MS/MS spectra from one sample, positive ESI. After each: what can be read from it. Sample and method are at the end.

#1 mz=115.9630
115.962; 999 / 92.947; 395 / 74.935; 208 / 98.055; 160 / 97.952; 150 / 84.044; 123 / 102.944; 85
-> Likely inorganic or metal-containing ion. A better scan would help confirm this. It comes off at 13.5 min.

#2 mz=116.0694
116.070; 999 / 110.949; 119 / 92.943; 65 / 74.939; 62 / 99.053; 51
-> Ion formula C5H10NO2+; adduct and structure open. A better scan would help confirm this. It comes off at 13.7 min.

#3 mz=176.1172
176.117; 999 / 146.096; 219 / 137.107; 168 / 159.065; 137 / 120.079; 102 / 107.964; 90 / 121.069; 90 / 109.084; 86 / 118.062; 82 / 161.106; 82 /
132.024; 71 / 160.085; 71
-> Tentative composition C10H14N3+. A better scan would help confirm this. It comes off at 14.6 min.

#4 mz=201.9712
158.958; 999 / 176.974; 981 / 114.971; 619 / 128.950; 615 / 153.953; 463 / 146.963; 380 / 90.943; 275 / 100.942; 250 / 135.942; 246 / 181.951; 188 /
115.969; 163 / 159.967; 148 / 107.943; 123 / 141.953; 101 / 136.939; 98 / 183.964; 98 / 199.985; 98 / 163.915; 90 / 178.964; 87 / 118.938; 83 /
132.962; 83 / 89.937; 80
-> Likely inorganic or metal-containing ion. It comes off at 15.0 min.

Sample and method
Organism: Citrus sinensis
Mass spectrometer: maXis 4G
Preparation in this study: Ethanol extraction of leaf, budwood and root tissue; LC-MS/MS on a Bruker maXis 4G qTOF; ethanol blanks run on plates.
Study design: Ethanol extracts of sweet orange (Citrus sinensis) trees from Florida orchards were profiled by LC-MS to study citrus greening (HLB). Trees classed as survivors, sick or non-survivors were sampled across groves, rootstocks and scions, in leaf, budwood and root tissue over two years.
Setting: orchard grove
Material: Budwood
Genotype: rootstock Swingle
Strain: Valencia scion
Disease rating: 3
Extract: ethanol
Study: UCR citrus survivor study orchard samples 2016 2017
